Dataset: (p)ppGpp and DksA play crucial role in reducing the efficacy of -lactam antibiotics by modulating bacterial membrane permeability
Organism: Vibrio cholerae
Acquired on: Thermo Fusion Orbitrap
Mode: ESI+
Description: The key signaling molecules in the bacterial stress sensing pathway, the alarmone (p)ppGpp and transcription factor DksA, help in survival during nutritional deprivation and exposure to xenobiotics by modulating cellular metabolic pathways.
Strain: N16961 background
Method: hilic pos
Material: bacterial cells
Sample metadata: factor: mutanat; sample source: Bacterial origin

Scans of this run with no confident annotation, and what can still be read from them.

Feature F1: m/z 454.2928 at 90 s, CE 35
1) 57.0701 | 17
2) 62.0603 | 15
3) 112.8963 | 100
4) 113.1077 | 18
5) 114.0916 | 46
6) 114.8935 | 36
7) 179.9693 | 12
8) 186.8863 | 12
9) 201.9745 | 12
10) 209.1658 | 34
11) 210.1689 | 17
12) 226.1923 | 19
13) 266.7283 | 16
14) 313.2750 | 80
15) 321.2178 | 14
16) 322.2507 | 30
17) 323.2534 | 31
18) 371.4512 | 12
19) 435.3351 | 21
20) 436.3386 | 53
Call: Composition C21H45NO7P+; not identified further. The spectrum may be mixed.

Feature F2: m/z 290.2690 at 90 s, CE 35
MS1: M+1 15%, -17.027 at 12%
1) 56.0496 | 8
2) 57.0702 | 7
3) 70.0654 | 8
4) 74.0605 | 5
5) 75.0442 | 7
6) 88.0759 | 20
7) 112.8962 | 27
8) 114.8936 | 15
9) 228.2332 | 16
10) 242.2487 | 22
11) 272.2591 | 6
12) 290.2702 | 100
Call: Composition C16H36NO3+; not identified further.
Peaks:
- 56.0496 C3H6N+
- 57.0702 C4H9+
- 70.0654 C4H8N+
- 74.0605 C3H8NO+
- 75.0442 C3H7O2+
- 88.0759 C4H10NO+
- 228.2332 C14H30NO+ (C2H6O2 lost)
- 242.2487 C15H32NO+ (CH4O2 lost)
- 272.2591 C16H34NO2+ (H2O lost)
- 290.2702 C16H36NO3+ (precursor)
Structure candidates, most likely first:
- 2-[decyl-[2-(2-hydroxyethoxy)ethyl]amino]ethanol, CCCCCCCCCCN(CCO)CCOCCO as [M+H]+ (21%)
- decyl-tris(2-hydroxyethyl)azanium, CCCCCCCCCC[N+](CCO)(CCO)CCO as [M]+ (15%)
- N,N-bis(2-hydroxyethyl)dodecan-1-amine oxide, CCCCCCCCCCCC[N+]([O-])(CCO)CCO as [M+H]+ (4%)
- something else (60%)

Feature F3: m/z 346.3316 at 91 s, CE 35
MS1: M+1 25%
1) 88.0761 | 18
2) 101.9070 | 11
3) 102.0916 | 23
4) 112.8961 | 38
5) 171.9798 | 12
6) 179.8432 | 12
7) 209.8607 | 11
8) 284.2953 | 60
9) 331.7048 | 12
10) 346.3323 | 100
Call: Best ion formula, uncertain: C20H44NO3+. This scan alone may not settle the call.
Peaks:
- 88.0761 C4H10NO+
- 102.0916 C5H12NO+
- 284.2953 C18H38NO+ (C2H6O2 lost)
- 346.3323 C20H44NO3+ (precursor)

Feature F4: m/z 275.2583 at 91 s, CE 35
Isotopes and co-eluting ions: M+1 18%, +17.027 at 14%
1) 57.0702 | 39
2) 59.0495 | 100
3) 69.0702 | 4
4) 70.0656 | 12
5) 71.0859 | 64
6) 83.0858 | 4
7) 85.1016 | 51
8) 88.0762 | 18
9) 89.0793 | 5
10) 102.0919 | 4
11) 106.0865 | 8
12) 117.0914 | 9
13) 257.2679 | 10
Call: No confident match or formula.

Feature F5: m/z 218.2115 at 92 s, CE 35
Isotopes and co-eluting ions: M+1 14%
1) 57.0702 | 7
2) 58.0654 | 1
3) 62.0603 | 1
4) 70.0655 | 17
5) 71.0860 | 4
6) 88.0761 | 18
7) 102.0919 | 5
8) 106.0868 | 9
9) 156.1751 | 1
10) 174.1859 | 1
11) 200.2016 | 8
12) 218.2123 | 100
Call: Tentatively 2-[2-hydroxyethyl(octyl)amino]ethanol, CCCCCCCCN(CCO)CCO (C12H27NO2, [M+H]+). Likely class: Organonitrogen compounds.
Peaks:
- 57.0702 C4H9+ (C8H19NO2 lost)
- 70.0655 C4H8N+ (C8H20O2 lost)
- 71.0860 C5H11+ (C7H17NO2 lost)
- 88.0761 C4H10NO+ (C8H18O lost)
- 102.0919 C5H12NO+ (C7H16O lost)
- 106.0868 C4H12NO2+ (C8H16 lost)
- 174.1859 C10H24NO+ (C2H4O lost)
- 200.2016 C12H26NO+ (H2O lost)
- 218.2123 C12H28NO2+ (precursor)
Structure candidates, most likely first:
- 2-[2-hydroxyethyl(octyl)amino]ethanol, CCCCCCCCN(CCO)CCO as [M+H]+ (60%)
- Dodecanoic acid, CCCCCCCCCCCC(=O)O as [M+NH4]+ (7%)
- something else (33%)

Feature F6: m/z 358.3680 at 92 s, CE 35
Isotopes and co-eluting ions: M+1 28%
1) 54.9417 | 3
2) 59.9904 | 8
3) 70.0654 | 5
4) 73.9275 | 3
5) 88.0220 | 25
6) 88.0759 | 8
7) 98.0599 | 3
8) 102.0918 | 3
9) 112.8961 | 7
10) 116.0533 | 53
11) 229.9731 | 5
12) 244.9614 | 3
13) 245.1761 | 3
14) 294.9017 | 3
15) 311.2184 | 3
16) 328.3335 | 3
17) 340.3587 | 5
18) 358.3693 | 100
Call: Composition C22H48NO2+; not identified further.

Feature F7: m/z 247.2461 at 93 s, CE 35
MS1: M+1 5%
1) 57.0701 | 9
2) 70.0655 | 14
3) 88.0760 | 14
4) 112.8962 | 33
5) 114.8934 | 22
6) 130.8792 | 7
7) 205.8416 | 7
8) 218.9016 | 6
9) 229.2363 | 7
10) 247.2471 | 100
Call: Composition C14H32NO2+; not identified further. The selected precursor is its M+1 isotope peak.

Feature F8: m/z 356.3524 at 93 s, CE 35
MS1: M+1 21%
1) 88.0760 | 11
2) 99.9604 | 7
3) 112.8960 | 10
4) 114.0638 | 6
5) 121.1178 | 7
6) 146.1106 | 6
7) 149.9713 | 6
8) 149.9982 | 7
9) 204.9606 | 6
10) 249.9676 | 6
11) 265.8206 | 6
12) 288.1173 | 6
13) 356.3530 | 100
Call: Best ion formula, uncertain: C22H46NO2+.

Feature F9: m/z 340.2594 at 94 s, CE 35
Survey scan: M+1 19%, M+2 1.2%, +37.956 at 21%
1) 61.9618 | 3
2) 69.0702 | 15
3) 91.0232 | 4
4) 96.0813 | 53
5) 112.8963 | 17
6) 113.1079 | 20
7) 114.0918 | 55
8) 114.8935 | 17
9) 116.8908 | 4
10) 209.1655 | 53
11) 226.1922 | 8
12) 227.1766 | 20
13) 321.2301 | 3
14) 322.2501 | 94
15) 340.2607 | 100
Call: Likely O=C1CCCCCNC(=O)CCCCCNC(=O)CCCCCN1 (C18H33N3O3, [M+H]+). Likely class: Lactams.
Peaks:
- 69.0702 C5H9+
- 96.0813 C6H10N+
- 113.1079 C6H13N2+
- 114.0918 C6H12NO+
- 209.1655 C12H21N2O+ (C6H13NO2 lost)
- 226.1922 C12H24N3O+ (C6H10O2 lost)
- 227.1766 C12H23N2O2+ (C6H11NO lost)
- 322.2501 C18H32N3O2+ (H2O lost)
- 340.2607 C18H34N3O3+ (precursor)
Structure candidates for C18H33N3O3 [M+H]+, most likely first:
- O=C1CCCCCNC(=O)CCCCCNC(=O)CCCCCN1 (74%)
- something else (26%)

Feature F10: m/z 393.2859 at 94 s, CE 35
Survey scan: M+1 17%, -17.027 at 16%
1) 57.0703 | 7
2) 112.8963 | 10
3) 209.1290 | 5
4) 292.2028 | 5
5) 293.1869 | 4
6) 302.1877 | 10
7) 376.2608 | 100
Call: [M+NH4]+ of C21H33N3O3; a weak lead is CC(C)(C)C(=O)Nc1cc(NC(=O)C(C)(C)C)cc(NC(=O)C(C)(C)C)c1 or something close to it. Likely class: Benzene and substituted derivatives.
Peaks:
- 57.0703 C4H9+
- 209.1290 C11H17N2O2+ (C10H20N2O lost)
- 292.2028 C16H26N3O2+ (C5H11NO lost)
- 293.1869 C16H25N2O3+ (C5H12N2 lost)
- 376.2608 C21H34N3O3+ (NH3 lost)
Structure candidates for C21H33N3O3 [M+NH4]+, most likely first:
- CC(C)(C)C(=O)Nc1cc(NC(=O)C(C)(C)C)cc(NC(=O)C(C)(C)C)c1 (36%)
- something else (64%)

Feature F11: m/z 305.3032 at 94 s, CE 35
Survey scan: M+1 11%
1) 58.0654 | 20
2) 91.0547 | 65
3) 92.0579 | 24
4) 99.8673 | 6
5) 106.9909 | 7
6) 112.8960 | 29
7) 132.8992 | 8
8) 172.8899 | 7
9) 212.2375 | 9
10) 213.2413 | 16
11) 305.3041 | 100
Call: [M]+ of C21H38N; a weak lead is Benzododecinium, CCCCCCCCCCCC[N+](C)(C)Cc1ccccc1 or something close to it. The selected precursor is its M+1 isotope peak.

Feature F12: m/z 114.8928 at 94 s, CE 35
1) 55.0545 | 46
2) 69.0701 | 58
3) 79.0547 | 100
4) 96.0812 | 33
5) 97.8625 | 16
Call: Not annotated.

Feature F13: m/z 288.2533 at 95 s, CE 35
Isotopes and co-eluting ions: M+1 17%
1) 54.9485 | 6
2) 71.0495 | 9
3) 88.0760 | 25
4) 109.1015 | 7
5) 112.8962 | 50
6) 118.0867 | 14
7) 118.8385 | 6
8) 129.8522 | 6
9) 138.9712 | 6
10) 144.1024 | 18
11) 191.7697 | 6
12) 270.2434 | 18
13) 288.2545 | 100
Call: C16H34NO3+; most likely C16H33NO3 as [M+H]+. No structure assigned.
Peaks:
- 71.0495 C4H7O+
- 88.0760 C4H10NO+
- 109.1015 C8H13+ (C8H21NO3 lost)
- 118.0867 C5H12NO2+ (C11H22O lost)
- 144.1024 C7H14NO2+ (C9H20O lost)
- 270.2434 C16H32NO2+ (H2O lost)
- 288.2545 C16H34NO3+ (precursor)
Structure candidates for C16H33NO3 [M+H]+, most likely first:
- Lauryl diethanolamide, CCCCCCCCCCCC(=O)N(CCO)CCO (16%)
- something else (84%)

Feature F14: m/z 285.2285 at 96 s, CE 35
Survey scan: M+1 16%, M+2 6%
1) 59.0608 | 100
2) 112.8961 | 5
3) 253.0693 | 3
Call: Tentative formulas, best first: C14H29N4O2+ 0.74. Top candidate: [M+H]+ of C14H28N4O2.

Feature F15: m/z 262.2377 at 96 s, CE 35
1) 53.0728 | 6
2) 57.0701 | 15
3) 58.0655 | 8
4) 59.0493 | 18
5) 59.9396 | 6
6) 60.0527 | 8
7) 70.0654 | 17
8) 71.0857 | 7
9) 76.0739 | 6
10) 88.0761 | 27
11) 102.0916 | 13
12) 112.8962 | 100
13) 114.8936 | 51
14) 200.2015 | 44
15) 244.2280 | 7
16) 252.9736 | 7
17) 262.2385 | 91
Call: Composition C14H32NO3+; not identified further. The spectrum may be mixed.

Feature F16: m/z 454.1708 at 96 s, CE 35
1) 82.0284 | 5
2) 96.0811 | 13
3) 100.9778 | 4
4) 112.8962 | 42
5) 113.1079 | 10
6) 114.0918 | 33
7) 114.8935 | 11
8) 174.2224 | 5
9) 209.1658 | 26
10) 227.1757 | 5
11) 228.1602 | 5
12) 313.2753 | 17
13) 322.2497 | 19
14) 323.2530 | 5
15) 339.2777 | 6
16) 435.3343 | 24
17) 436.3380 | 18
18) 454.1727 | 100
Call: No confident match or formula. The spectrum may be mixed.
